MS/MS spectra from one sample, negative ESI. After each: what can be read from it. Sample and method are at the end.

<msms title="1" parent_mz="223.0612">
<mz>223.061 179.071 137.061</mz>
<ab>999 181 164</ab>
<assignment>"C11H11O5- (precursor)" "C10H11O3- (loss of CO2)" "C8H9O2- (loss of C3H2O3)"</assignment>
</msms>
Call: The ion is C11H11O5-.

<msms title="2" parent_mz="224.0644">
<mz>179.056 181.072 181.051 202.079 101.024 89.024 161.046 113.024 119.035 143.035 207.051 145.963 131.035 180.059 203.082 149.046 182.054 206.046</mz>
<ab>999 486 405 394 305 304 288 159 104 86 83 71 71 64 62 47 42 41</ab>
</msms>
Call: The ion is C11H11O5-. What was isolated is the M+1 isotope of that ion.

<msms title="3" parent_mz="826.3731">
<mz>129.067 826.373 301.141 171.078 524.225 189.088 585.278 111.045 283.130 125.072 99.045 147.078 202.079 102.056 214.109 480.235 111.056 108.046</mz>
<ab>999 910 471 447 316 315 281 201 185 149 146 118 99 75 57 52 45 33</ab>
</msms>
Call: Fragments with one fitting formula: 171.078 C7H11N2O3-, 147.078 C5H11N2O3-, 129.067 C5H9N2O2-, 125.072 C6H9N2O-, 111.045 C6H7O2-, 102.056 C4H8NO2-, 99.045 C5H7O2-. No formula scored well. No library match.

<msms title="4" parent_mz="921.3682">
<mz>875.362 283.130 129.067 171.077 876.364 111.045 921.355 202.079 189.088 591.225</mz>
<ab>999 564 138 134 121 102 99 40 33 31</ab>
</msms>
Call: Mass differences fit CH2O2 to 875.362. Fragments with one fitting formula: 171.077 C7H11N2O3-, 129.067 C5H9N2O2-, 111.045 C6H7O2-. No formula scored well. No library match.

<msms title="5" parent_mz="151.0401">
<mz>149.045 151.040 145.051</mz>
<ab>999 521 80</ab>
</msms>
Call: Best ion formula, uncertain: C8H7O3-. Some main peaks are unassigned, so the spectrum may be mixed.

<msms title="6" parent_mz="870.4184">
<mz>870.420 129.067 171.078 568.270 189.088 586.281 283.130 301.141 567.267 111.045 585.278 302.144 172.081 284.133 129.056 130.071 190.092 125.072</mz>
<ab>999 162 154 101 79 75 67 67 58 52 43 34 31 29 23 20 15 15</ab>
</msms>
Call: Ion C39H61N6O16-, likely [M-H]- of C39H62N6O16; structure open. What was isolated is the M+1 isotope of that ion.

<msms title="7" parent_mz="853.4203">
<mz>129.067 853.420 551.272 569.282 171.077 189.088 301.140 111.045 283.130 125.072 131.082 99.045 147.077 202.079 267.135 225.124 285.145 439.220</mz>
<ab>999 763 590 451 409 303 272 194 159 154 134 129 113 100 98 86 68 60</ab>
<assignment>"C5H9N2O2-" "C39H61N6O15- (precursor)" "" "" "C7H11N2O3-" "C7H13N2O4-" "C13H21N2O6-" "C6H7O2-" "C13H19N2O5-" "C6H9N2O-" "C5H11N2O2-" "C5H7O2-" "C5H11N2O3-" "" "C13H19N2O4-" "C11H17N2O3-" "C13H21N2O5-" ""</assignment>
</msms>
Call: Best ion formula, uncertain: C39H61N6O15-.

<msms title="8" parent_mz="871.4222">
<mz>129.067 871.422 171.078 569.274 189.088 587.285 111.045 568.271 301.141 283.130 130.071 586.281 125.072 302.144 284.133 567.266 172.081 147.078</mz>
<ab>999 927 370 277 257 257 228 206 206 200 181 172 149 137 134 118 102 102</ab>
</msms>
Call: Best ion formula, uncertain: C39H61N6O16-. What was isolated is the M+2 isotope of that ion.

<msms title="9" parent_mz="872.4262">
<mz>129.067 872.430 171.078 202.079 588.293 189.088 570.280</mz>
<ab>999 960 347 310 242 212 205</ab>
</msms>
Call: Fragments with one fitting formula: 171.078 C7H11N2O3-, 129.067 C5H9N2O2-. No formula scored well. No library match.

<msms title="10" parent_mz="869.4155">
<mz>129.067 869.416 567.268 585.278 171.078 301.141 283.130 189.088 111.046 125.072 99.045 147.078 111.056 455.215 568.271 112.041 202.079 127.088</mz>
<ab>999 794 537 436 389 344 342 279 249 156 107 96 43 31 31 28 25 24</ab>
<assignment>"C5H9N2O2-" "C39H61N6O16- (precursor)" "C26H39N4O10-" "C26H41N4O11-" "C7H11N2O3-" "C13H21N2O6-" "C13H19N2O5-" "C7H13N2O4-" "C6H7O2-" "C6H9N2O-" "C5H7O2-" "C5H11N2O3-" "C5H7N2O-" "" "" "" "" ""</assignment>
</msms>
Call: Best ion formula, uncertain: C39H61N6O16-.

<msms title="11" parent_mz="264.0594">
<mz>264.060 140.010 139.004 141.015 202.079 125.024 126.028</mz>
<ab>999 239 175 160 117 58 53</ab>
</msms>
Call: The ion is C13H11O6-. What was isolated is the M+1 isotope of that ion.

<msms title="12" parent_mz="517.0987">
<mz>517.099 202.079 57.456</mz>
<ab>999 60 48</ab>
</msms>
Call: Best ion formula, uncertain: C24H21O13-. A better scan would help confirm this.

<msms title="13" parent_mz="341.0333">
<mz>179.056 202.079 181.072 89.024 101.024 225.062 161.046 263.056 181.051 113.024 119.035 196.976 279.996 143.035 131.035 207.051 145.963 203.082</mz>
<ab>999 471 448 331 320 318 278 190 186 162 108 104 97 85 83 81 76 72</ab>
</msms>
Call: The ion is C14H13O8S-. A better scan would help confirm this.

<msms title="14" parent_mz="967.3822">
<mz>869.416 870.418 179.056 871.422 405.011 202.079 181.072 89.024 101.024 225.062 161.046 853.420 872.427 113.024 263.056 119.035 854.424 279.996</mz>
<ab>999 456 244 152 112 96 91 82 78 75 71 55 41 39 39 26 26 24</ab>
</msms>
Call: Fragments with one fitting formula: 161.046 C6H9O5-, 101.024 C4H5O3-, 89.024 C3H5O3-. No formula scored well. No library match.

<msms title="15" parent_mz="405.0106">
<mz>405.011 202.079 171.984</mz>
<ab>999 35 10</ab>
<assignment>"C18H13O7S2- (precursor)" "" "C6H4O4S-•"</assignment>
</msms>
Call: Best ion formula, uncertain: C18H13O7S2-.
Structure candidates for C18H14O7S2 [M-H]-, most likely first: 10% O=S(=O)(O)c1ccc(Oc2ccc(S(=O)(=O)c3ccc(O)cc3)cc2)cc1 (in silico); 4% O=S(=O)(O)c1ccc(OS(=O)(=O)c2ccc(Oc3ccccc3)cc2)cc1 (in silico); 86% other

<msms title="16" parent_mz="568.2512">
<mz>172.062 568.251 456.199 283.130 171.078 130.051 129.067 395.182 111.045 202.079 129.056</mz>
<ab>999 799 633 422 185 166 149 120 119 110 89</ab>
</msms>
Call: Formula candidates: C26H38N3O11- (100% of fragment height). Top candidate: [M-H]- of C26H39N3O11. Assuming C26H38N3O11-: assigned ions: 456.199 C20H30N3O9-, 395.182 C19H27N2O7-, 283.130 C13H19N2O5-, 172.062 C7H10NO4-, 171.078 C7H11N2O3-, 130.051 C5H8NO3-, 129.067 C5H9N2O2-, 129.056 C6H9O3-, 111.045 C6H7O2-. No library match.

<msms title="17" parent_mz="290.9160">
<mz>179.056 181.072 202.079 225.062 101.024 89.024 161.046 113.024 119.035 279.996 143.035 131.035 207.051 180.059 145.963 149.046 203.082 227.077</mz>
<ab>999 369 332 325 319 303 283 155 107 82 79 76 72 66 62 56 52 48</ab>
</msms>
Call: Fragments with one fitting formula: 89.024 C3H5O3-. Possible markers: 89.024 (lactate). No formula scored well. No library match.

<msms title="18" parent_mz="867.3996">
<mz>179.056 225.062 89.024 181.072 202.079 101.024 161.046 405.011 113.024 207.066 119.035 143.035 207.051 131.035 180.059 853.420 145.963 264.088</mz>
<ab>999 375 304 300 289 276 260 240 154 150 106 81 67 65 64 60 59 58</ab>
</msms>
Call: Fragments with one fitting formula: 161.046 C6H9O5-, 143.035 C6H7O4-, 131.035 C5H7O4-, 119.035 C4H7O4-, 113.024 C5H5O3-, 101.024 C4H5O3-, 89.024 C3H5O3-. Possible markers: 161.046 (hexose fragment), 113.024 (hexuronic acid or hexose fragment), 89.024 (lactate). No formula scored well. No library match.

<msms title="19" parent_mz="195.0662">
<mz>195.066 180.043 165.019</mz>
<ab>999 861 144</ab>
<assignment>"C10H11O4- (precursor)" "C9H8O4-•" "C8H5O4- (loss of C2H6)"</assignment>
</msms>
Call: The ion is C10H11O4-.

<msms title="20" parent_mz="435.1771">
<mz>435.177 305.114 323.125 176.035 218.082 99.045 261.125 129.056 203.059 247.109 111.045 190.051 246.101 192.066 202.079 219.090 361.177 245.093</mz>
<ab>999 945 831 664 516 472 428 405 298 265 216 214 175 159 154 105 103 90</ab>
<assignment>"C21H27N2O8- (precursor)" "C15H17N2O5-" "C15H19N2O6-" "C9H6NO3-" "C12H12NO3-" "C5H7O2-" "C14H17N2O3-" "C6H9O3-" "C11H9NO3-•" "C13H15N2O3-" "C6H7O2-" "C10H8NO3-" "C13H14N2O3-•" "C10H10NO3-" "" "C12H13NO3-•" "C19H25N2O5- (loss of C2H2O3)" "C13H13N2O3-"</assignment>
</msms>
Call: Ion C21H27N2O8-, likely [M-H]- of C21H28N2O8; structure open.

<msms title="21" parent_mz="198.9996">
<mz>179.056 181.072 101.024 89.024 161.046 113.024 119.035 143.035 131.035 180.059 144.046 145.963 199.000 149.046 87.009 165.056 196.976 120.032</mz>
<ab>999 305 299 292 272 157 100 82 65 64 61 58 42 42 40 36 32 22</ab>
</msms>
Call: The ion is C6H3N2O6-. A better scan would help confirm this. Some main peaks are unassigned, so the spectrum may be mixed.

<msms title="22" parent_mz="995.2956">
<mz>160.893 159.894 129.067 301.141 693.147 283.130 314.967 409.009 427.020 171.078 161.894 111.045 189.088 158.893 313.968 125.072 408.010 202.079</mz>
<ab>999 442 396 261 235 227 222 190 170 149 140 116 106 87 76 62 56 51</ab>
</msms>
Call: Fragments with one fitting formula: 171.078 C7H11N2O3-, 129.067 C5H9N2O2-, 125.072 C6H9N2O-, 111.045 C6H7O2-. No formula scored well. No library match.

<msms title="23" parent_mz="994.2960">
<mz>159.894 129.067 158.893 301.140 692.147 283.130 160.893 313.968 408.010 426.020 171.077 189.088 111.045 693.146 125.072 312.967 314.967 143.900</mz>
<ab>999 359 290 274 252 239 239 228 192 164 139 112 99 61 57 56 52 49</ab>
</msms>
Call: Fragments with one fitting formula: 171.077 C7H11N2O3-, 129.067 C5H9N2O2-, 125.072 C6H9N2O-, 111.045 C6H7O2-. No formula scored well. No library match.

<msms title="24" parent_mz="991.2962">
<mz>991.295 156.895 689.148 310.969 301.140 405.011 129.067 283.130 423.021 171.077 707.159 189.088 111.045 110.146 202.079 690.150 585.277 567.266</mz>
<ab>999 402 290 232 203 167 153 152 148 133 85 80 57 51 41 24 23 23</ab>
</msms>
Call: Fragments with one fitting formula: 171.077 C7H11N2O3-, 129.067 C5H9N2O2-, 111.045 C6H7O2-. No formula scored well. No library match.

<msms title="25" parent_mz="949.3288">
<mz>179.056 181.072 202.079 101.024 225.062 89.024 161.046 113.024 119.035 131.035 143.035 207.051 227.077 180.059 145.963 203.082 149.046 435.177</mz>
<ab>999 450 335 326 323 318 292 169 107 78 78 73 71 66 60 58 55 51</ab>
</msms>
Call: Fragments with one fitting formula: 161.046 C6H9O5-, 149.046 C5H9O5-, 143.035 C6H7O4-, 131.035 C5H7O4-, 119.035 C4H7O4-, 113.024 C5H5O3-, 101.024 C4H5O3-, 89.024 C3H5O3-. Possible markers: 161.046 (hexose fragment), 113.024 (hexuronic acid or hexose fragment), 89.024 (lactate). No formula scored well. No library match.
